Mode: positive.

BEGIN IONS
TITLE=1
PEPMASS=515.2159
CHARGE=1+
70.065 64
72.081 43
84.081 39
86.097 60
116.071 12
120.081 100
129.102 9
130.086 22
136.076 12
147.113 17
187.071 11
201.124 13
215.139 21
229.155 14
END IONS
Low-mass fragments fit 116.071 C5H10NO2+, 86.097 C5H12N+, 84.081 C5H10N+, 72.081 C4H10N+, 70.065 C4H8N+. Possible markers: 86.097 (leucine or isoleucine immonium), 84.081 (lysine or pipecolate immonium), 70.065 (proline immonium). Formula: undetermined. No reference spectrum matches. Observed at 132 s.

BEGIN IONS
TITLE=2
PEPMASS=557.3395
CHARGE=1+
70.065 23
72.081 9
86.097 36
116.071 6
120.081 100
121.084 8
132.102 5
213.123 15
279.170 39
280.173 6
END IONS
Low-mass fragments fit 116.071 C5H10NO2+, 86.097 C5H12N+, 72.081 C4H10N+, 70.065 C4H8N+. Possible markers: 86.097 (leucine or isoleucine immonium), 70.065 (proline immonium). Formula: undetermined. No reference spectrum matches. Observed at 136 s.

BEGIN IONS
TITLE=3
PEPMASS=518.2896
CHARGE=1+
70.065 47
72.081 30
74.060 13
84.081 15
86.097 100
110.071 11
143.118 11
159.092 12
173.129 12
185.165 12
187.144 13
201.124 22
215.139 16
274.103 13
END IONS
Low-mass fragments fit 86.097 C5H12N+, 84.081 C5H10N+, 74.060 C3H8NO+, 72.081 C4H10N+, 70.065 C4H8N+. Possible markers: 86.097 (leucine or isoleucine immonium), 70.065 (proline immonium). Formula: undetermined. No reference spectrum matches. Observed at 139 s.

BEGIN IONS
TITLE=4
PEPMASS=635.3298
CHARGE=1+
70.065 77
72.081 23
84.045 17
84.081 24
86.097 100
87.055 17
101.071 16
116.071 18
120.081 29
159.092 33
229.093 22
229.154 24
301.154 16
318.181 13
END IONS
Low-mass fragments fit 159.092 C10H11N2+, 116.071 C5H10NO2+, 101.071 C4H9N2O+, 87.055 C3H7N2O+, 86.097 C5H12N+, 84.081 C5H10N+, 84.045 C4H6NO+, 72.081 C4H10N+, 70.065 C4H8N+. Possible markers: 159.092 (tryptophan immonium), 84.081 (lysine or pipecolate immonium), 84.045 (glutamate or glutamine fragment). Formula: undetermined. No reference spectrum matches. Observed at 142 s.

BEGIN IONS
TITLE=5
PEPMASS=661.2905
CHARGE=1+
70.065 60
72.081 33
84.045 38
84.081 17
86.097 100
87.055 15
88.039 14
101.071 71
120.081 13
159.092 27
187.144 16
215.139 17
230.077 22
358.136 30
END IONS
Low-mass fragments fit 159.092 C10H11N2+, 101.071 C4H9N2O+, 88.039 C3H6NO2+, 87.055 C3H7N2O+, 86.097 C5H12N+, 84.081 C5H10N+, 84.045 C4H6NO+, 72.081 C4H10N+, 70.065 C4H8N+. Possible markers: 159.092 (tryptophan immonium), 84.081 (lysine or pipecolate immonium), 84.045 (glutamate or glutamine fragment). Formula: undetermined. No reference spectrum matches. Observed at 137 s.

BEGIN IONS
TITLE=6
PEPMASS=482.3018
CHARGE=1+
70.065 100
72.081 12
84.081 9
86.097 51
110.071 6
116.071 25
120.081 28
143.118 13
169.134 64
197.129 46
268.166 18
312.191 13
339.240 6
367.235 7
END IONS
Low-mass fragments fit 116.071 C5H10NO2+, 86.097 C5H12N+, 84.081 C5H10N+, 72.081 C4H10N+, 70.065 C4H8N+. Possible markers: 86.097 (leucine or isoleucine immonium), 70.065 (proline immonium). Tentative formulas, best first: C28H40N3O4+ 0.10. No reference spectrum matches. Observed at 150 s.

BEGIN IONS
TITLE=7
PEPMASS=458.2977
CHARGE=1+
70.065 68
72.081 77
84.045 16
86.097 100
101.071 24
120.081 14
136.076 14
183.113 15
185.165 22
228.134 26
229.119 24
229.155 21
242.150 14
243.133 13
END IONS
Likely formula C21H39N5O6 ([M+H]+, ion C21H40N5O6+). This scan alone may not settle the call. Observed at 133 s.
Peaks:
m/z 70.065 C4H8N+
m/z 72.081 C4H10N+
m/z 84.045 C4H6NO+
m/z 86.097 C5H12N+
m/z 101.071 C4H9N2O+
m/z 136.076 C8H10NO+
m/z 183.113 C9H15N2O2+
m/z 185.165 C10H21N2O+
m/z 228.134 C10H18N3O3+
m/z 229.119 C10H17N2O4+
m/z 229.155 C11H21N2O3+
m/z 242.150 C11H20N3O3+
m/z 243.133 C11H19N2O4+

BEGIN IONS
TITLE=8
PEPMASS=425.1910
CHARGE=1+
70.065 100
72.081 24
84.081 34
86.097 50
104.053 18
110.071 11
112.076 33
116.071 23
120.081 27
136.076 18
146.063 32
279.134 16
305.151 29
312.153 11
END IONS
Mass differences fit C6H10O4 to 279.134. Low-mass fragments fit 116.071 C5H10NO2+, 86.097 C5H12N+, 84.081 C5H10N+, 72.081 C4H10N+, 70.065 C4H8N+. Possible markers: 86.097 (leucine or isoleucine immonium), 84.081 (lysine or pipecolate immonium), 70.065 (proline immonium). Tentative formulas, best first: C20H29N2O8+ 0.20. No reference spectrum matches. Observed at 143 s.

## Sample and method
Organism: Mus musculus
Instrument: Q Exactive
Method: C18 UHPLC, Q Exactive, positive mode
Material: feces
Strain: C57BL/6N
Title: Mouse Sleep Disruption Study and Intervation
